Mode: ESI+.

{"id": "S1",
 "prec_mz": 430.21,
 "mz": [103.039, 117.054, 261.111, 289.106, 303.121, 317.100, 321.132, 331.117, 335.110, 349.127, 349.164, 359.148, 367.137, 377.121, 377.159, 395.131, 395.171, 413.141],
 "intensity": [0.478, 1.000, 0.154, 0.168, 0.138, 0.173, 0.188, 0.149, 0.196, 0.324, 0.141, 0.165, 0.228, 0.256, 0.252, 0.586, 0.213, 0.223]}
Low-mass fragments fit 117.054 C5H9O3+, 103.039 C4H7O3+. No formula scored well. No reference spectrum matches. RT = 266 s

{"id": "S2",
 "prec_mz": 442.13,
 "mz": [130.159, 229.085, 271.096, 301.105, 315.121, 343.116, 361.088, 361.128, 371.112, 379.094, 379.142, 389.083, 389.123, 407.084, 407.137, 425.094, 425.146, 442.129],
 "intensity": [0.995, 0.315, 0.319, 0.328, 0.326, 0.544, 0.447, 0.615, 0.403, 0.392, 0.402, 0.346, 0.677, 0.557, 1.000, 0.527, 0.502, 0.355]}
Low-mass fragments fit 130.159 C8H20N+. No formula scored well. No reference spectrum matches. RT = 182 s

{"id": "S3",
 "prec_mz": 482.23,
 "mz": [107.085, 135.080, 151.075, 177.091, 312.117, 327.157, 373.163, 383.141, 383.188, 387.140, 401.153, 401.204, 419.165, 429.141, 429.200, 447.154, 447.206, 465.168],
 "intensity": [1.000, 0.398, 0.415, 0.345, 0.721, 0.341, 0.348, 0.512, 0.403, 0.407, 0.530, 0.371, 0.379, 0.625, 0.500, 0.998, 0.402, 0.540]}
Low-mass fragments fit 135.080 C9H11O+, 107.085 C8H11+. No formula scored well. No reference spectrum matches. RT = 342 s

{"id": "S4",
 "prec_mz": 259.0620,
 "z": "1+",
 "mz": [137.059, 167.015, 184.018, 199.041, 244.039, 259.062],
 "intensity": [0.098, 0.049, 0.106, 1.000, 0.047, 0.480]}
No formula scored well. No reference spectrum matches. RT = 250 s

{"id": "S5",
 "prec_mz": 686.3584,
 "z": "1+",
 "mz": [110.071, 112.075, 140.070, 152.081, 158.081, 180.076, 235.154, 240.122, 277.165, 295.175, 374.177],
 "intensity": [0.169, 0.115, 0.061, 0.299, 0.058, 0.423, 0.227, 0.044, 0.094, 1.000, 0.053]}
Low-mass fragments fit 158.081 C7H12NO3+, 152.081 C7H10N3O+, 140.070 C7H10NO2+, 112.075 C6H10NO+, 110.071 C5H8N3+. No formula scored well. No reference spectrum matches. RT = 244 s

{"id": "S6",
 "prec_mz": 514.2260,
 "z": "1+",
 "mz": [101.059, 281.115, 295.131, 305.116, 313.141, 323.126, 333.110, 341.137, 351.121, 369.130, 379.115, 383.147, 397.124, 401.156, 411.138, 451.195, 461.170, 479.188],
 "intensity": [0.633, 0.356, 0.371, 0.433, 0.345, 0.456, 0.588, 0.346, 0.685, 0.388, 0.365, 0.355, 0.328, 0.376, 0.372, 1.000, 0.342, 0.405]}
Low-mass fragments fit 101.059 C5H9O2+. No formula scored well. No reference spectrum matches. RT = 385 s

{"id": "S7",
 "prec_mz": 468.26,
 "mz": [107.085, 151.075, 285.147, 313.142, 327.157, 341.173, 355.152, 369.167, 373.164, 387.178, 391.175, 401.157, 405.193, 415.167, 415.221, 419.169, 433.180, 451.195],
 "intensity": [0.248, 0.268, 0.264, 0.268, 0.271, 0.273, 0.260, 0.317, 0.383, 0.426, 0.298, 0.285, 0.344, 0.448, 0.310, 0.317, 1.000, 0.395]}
Low-mass fragments fit 107.085 C8H11+. No formula scored well. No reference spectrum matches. RT = 404 s

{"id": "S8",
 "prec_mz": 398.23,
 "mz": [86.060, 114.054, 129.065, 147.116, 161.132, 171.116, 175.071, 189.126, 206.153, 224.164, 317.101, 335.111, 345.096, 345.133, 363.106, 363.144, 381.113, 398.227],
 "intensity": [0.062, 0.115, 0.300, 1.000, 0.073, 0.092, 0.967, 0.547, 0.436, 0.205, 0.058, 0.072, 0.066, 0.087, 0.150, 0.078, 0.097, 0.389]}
Low-mass fragments fit 171.116 C13H15+, 161.132 C12H17+, 147.116 C11H15+, 129.065 C5H9N2O2+, 114.054 C5H8NO2+, 86.060 C4H8NO+. No formula scored well. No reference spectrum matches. RT = 189 s

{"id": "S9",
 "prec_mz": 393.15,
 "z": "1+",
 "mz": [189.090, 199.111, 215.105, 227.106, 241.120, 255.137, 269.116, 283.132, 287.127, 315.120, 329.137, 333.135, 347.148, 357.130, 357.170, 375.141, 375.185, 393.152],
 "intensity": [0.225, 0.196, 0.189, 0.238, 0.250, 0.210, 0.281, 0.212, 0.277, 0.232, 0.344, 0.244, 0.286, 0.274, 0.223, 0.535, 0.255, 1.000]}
No formula scored well. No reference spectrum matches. RT = 289 s

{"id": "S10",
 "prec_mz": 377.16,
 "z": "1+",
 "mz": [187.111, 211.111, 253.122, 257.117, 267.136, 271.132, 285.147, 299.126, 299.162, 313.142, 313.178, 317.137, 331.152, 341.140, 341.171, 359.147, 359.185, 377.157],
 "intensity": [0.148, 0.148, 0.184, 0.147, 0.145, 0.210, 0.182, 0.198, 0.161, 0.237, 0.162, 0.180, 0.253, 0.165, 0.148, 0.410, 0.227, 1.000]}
No formula scored well. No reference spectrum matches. RT = 349 s

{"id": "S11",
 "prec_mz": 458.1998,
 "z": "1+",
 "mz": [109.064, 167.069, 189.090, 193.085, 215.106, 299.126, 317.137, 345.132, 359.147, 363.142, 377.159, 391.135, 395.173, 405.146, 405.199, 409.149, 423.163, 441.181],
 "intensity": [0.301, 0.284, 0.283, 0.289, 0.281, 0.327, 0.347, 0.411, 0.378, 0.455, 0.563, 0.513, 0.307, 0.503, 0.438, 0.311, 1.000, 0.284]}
Low-mass fragments fit 109.064 C7H9O+. No formula scored well. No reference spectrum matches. RT = 336 s

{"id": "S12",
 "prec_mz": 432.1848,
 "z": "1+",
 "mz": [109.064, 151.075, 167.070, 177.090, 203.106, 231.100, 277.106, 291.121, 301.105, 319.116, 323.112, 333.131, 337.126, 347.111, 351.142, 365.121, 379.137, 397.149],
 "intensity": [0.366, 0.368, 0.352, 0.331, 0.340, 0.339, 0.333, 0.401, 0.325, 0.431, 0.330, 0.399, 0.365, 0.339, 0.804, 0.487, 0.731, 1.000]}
Reads as metal adduct ion. Confidence 0.61. RT = 279 s

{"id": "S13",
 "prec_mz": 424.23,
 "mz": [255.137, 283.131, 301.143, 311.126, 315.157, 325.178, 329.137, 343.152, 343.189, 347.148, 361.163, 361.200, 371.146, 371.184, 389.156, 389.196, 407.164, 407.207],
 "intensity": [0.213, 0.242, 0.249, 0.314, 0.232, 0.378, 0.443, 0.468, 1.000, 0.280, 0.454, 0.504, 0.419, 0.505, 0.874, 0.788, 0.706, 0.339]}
No formula scored well. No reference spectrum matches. RT = 378 s

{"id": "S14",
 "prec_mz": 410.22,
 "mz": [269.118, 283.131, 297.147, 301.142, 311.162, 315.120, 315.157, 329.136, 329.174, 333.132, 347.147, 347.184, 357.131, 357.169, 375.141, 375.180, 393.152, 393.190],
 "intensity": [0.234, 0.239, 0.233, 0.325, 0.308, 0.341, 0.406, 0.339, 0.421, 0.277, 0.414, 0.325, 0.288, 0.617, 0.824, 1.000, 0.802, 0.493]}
No formula scored well. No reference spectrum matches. RT = 374 s

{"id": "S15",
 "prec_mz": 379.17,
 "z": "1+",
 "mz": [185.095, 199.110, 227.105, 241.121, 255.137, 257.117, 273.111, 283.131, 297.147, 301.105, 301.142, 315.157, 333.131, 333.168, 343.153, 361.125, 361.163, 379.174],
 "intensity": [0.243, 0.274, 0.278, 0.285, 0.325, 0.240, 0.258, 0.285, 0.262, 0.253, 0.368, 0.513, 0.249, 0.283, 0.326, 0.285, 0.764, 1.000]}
No formula scored well. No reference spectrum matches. RT = 319 s

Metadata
Source given for the study: environmental samples
Mass spectrometer: Q Exactive
Preparation in this study: Soil water solid phase extraction (PPL), eluted with methanol; reverse phase C18 LC-MS/MS, Q Exactive, positive electrospray.
Extract: solid phase extraction (PPL), methanol
Material: soil dissolved organic matter
Setting: Amazon rain-forest soil
Method: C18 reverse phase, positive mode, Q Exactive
Study: Soil DOM
Repository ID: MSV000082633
